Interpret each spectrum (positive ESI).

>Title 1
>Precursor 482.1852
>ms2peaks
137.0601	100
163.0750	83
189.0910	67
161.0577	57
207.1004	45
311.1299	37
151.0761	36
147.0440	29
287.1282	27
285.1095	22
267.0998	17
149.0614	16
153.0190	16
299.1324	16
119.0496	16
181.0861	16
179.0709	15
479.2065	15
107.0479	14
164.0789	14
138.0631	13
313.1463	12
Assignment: Likely formula C23H31NO8S ([M+H]+, ion C23H32NO8S+). (p = 0.81). tR 3.5 min.
Assigned peaks: 313.1463 = C16H25O4S+; 287.1282 = C17H19O4+; 189.0910 = C12H13O2+; 181.0861 = C10H13O3+; 179.0709 = C10H11O3+; 163.0750 = C10H11O2+; 153.0190 = C7H5O4+; 151.0761 = C9H11O2+; 147.0440 = C9H7O2+; 137.0601 = C8H9O2+; 119.0496 = C8H7O+
Ranked candidates for C23H31NO8S [M+H]+: COc1cc(C(SCC(N)C(=O)O)C(CO)Oc2ccc(CCCO)cc2OC)ccc1O (in silico), p=0.18; something else, p=0.82

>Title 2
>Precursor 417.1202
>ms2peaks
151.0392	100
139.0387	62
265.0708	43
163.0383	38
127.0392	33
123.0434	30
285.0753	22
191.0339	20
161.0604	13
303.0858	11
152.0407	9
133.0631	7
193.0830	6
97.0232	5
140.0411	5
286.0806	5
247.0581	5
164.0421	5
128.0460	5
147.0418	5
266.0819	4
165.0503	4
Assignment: Best ion formula, uncertain: C21H21O9+. (p = 0.66). tR 3.7 min.
Assigned peaks: 303.0858 = C16H15O6+; 285.0753 = C16H13O5+; 265.0708 = C13H13O6+; 191.0339 = C10H7O4+; 163.0383 = C9H7O3+; 161.0604 = C10H9O2+; 151.0392 = C8H7O3+; 139.0387 = C7H7O3+; 127.0392 = C6H7O3+; 123.0434 = C7H7O2+

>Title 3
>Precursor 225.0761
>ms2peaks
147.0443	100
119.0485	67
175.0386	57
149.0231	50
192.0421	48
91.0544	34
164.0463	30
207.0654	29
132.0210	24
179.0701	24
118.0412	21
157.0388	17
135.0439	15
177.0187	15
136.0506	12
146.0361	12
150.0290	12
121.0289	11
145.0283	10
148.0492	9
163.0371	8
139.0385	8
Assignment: [M+H]+ of C11H12O5; best candidate, uncertain: Sinapic acid, COc1cc(C=CC(=O)O)cc(OC)c1O. (p = 0.56). tR 3.1 min.
Assigned peaks: 207.0654 = C11H11O4+ (H2O lost); 192.0421 = C10H8O4+•; 179.0701 = C10H11O3+ (CH2O2 lost); 177.0187 = C9H5O4+ (C2H8O lost); 175.0386 = C10H7O3+ (CH6O2 lost); 164.0463 = C9H8O3+•; 149.0231 = C8H5O3+ (C3H8O2 lost); 147.0443 = C9H7O2+ (C2H6O3 lost); 146.0361 = C9H6O2+•; 145.0283 = C9H5O2+ (C2H8O3 lost); 139.0385 = C7H7O3+ (C4H6O2 lost); 135.0439 = C8H7O2+ (C3H6O3 lost); 121.0289 = C7H5O2+; 119.0485 = C8H7O+; 118.0412 = C8H6O+•; 91.0544 = C7H7+
Ranked candidates for C11H12O5 [M+H]+: Sinapic acid, COc1cc(C=CC(=O)O)cc(OC)c1O, p=0.56; 3-(3-hydroxy-4,5-dimethoxyphenyl)prop-2-enoic acid, COc1cc(C=CC(=O)O)cc(O)c1OC, p=0.08; something else, p=0.36

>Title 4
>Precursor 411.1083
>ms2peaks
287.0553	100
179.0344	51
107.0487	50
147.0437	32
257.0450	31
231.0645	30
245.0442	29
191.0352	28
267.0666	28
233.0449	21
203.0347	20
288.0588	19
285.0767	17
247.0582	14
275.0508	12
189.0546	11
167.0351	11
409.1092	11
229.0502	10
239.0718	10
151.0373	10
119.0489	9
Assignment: Likely formula C22H18O8 ([M+H]+, ion C22H19O8+). (p = 0.75). tR 3.2 min.
Assigned peaks: 287.0553 = C15H11O6+; 285.0767 = C16H13O5+; 257.0450 = C14H9O5+; 245.0442 = C13H9O5+; 233.0449 = C12H9O5+; 231.0645 = C13H11O4+; 229.0502 = C13H9O4+; 203.0347 = C11H7O4+; 189.0546 = C11H9O3+; 179.0344 = C9H7O4+; 147.0437 = C9H7O2+; 119.0489 = C8H7O+; 107.0487 = C7H7O+

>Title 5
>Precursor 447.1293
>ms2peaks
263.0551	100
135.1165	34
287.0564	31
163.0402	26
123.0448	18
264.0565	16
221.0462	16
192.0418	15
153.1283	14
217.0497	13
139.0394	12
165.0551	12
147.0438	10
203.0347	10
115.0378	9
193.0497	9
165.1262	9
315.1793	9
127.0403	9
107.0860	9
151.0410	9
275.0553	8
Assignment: Best ion formula, uncertain: C22H23O10+. (p = 0.89). tR 3.7 min.
Assigned peaks: 275.0553 = C14H11O6+; 263.0551 = C13H11O6+; 217.0497 = C12H9O4+; 203.0347 = C11H7O4+; 193.0497 = C10H9O4+; 192.0418 = C10H8O4+•; 165.0551 = C9H9O3+; 153.1283 = C10H17O+; 147.0438 = C9H7O2+; 139.0394 = C7H7O3+; 135.1165 = C10H15+; 123.0448 = C7H7O2+; 107.0860 = C8H11+

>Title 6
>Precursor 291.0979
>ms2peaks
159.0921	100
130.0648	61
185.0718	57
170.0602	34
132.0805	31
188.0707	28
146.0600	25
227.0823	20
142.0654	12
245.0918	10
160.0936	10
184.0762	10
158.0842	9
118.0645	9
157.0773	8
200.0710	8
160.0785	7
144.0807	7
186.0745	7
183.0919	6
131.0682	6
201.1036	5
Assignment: [M+H]+ of C14H14N2O5; best candidate, uncertain: Malonyltryptophan, O=C(O)CC(=O)NC(Cc1c[nH]c2ccccc12)C(=O)O. (p = 0.67). tR 3.6 min.
Assigned peaks: 245.0918 = C13H13N2O3+ (CH2O2 lost); 227.0823 = C13H11N2O2+ (CH2O2 + H2O lost); 200.0710 = C12H10NO2+ (C2H5NO3 lost); 188.0707 = C11H10NO2+; 185.0718 = C11H9N2O+; 184.0762 = C12H10NO+; 183.0919 = C12H11N2+; 170.0602 = C11H8NO+; 159.0921 = C10H11N2+; 146.0600 = C9H8NO+; 144.0807 = C10H10N+; 142.0654 = C10H8N+; 132.0805 = C9H10N+; 130.0648 = C9H8N+; 118.0645 = C8H8N+
Ranked candidates for C14H14N2O5 [M+H]+: Malonyltryptophan, O=C(O)CC(=O)NC(Cc1c[nH]c2ccccc12)C(=O)O, p=0.67; something else, p=0.33

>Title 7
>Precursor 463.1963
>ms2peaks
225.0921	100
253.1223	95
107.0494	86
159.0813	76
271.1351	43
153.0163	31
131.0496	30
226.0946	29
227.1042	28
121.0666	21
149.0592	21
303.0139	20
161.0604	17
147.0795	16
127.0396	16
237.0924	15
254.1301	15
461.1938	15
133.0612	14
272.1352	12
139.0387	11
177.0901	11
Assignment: Small ions: 139.0387 C7H7O3+, 127.0396 C6H7O3+, 107.0494 C7H7O+. No formula scored well. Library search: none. tR 3.4 min.

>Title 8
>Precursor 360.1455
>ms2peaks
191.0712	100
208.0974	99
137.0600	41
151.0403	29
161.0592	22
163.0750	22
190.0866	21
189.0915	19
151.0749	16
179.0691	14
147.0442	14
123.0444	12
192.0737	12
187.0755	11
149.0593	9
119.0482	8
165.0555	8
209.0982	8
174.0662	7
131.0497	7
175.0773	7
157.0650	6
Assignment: Likely formula C19H21NO6 ([M+H]+, ion C19H22NO6+). This scan alone may not settle the call. (p = 0.83). tR 3.4 min.
Assigned peaks: 208.0974 = C11H14NO3+; 191.0712 = C11H11O3+; 190.0866 = C11H12NO2+; 189.0915 = C12H13O2+; 187.0755 = C12H11O2+; 165.0555 = C9H9O3+; 163.0750 = C10H11O2+; 161.0592 = C10H9O2+; 157.0650 = C11H9O+; 151.0749 = C9H11O2+; 149.0593 = C9H9O2+; 147.0442 = C9H7O2+; 137.0600 = C8H9O2+; 131.0497 = C9H7O+; 123.0444 = C7H7O2+
Ranked candidates for C19H21NO6 [M+H]+: Oc1ccc(C2Oc3cc(O)c(C4CCCN4)c(O)c3CC2O)cc1O (in silico), p=0.09; Oc1ccc(C2Oc3c(c(O)cc(O)c3C3CCCN3)CC2O)cc1O (in silico), p=0.03; something else, p=0.88

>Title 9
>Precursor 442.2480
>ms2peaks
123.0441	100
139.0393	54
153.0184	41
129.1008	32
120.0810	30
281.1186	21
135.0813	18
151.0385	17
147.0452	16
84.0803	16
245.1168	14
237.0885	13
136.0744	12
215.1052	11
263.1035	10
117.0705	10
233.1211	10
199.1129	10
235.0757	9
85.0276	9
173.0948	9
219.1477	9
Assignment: Small ions: 139.0393 C7H7O3+, 123.0441 C7H7O2+, 120.0810 C8H10N+, 117.0705 C9H9+, 84.0803 C5H10N+. Often a marker: 120.0810 (phenylalanine immonium), 84.0803 (lysine or pipecolate immonium); isomers are possible. No formula scored well. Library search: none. tR 3.7 min.

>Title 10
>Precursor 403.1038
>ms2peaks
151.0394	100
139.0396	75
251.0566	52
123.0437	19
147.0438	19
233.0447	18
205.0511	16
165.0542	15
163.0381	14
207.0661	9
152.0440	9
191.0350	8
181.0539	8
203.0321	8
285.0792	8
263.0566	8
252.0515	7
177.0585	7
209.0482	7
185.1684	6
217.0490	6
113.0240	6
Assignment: Small ions: 139.0396 C7H7O3+, 123.0437 C7H7O2+. No formula scored well. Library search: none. tR 3.4 min.

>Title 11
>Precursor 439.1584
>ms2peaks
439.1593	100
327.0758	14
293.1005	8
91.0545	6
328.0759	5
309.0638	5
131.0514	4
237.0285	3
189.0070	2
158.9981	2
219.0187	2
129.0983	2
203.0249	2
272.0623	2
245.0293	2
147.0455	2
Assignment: Best ion formula, uncertain: C19H28NaO10+. This scan alone may not settle the call. tR 3.3 min.

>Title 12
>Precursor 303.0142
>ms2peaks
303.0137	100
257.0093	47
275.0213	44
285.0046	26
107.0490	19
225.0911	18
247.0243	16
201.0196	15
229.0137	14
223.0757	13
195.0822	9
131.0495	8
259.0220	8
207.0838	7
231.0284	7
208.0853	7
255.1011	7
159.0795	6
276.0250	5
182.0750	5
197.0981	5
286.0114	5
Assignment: Mass differences fit CH2O2 to 257.0093, C2H2O3 to 229.0137. No formula scored well. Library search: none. tR 3.7 min.

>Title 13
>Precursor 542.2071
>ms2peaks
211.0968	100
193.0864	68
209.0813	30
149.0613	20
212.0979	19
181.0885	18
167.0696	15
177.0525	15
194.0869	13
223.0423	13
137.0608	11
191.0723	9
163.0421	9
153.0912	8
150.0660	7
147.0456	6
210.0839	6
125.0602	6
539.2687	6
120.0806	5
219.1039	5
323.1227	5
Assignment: Likely formula C25H35NO10S ([M+H]+, ion C25H36NO10S+). (p = 0.80). tR 3.7 min.
Assigned peaks: 223.0423 = C11H11O3S+; 211.0968 = C11H15O4+; 209.0813 = C11H13O4+; 193.0864 = C11H13O3+; 167.0696 = C9H11O3+; 163.0421 = C6H11O3S+; 153.0912 = C9H13O2+; 125.0602 = C7H9O2+; 120.0806 = C8H10N+
Ranked candidates for C25H35NO10S [M+H]+: COc1cc(C(SCC(N)C(=O)O)C(CO)Oc2c(OC)cc(CCCO)cc2OC)cc(OC)c1O (in silico), p=0.17; something else, p=0.83

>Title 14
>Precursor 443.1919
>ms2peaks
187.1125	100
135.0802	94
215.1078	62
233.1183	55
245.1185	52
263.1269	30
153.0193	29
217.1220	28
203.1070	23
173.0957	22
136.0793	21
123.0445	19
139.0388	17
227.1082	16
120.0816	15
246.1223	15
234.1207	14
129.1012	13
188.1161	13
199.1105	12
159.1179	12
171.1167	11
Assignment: Mass differences fit C6H12O6 to 263.1269. Small ions: 171.1167 C13H15+, 139.0388 C7H7O3+, 135.0802 C9H11O+, 123.0445 C7H7O2+. No formula scored well. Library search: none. tR 3.7 min.

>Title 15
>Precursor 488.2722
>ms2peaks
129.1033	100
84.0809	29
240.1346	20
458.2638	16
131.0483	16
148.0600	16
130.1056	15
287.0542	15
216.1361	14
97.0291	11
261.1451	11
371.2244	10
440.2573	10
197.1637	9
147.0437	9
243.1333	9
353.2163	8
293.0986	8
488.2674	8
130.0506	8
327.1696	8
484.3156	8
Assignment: Best ion formula, uncertain: C21H38N5O8+. This spectrum alone may not be enough to confirm it. (p = 0.59). tR 3.3 min.
Assigned peaks: 488.2674 = C21H38N5O8+ precursor; 353.2163 = C16H33O8+; 327.1696 = C19H23N2O3+; 293.0986 = C10H17N2O8+; 261.1451 = C11H21N2O5+; 243.1333 = C11H19N2O4+; 240.1346 = C11H18N3O3+; 148.0600 = C5H10NO4+; 147.0437 = C9H7O2+; 131.0483 = C9H7O+; 130.0506 = C5H8NO3+; 129.1033 = C6H13N2O+; 97.0291 = C5H5O2+; 84.0809 = C5H10N+

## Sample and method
Source given for the study: food metagenome
Instrument: maXis
Study design: A large collection of diverse food and beverage samples analysed by untargeted LC-MS/MS under the Global FoodOmics protocol. The data are used to build a food chemical inventory and molecular family trees (Qemistree). There is no experimental intervention.
This injection: method: dilution 1x; material: raspberry
Dataset: GFOP - subsets - Qemistree
Repository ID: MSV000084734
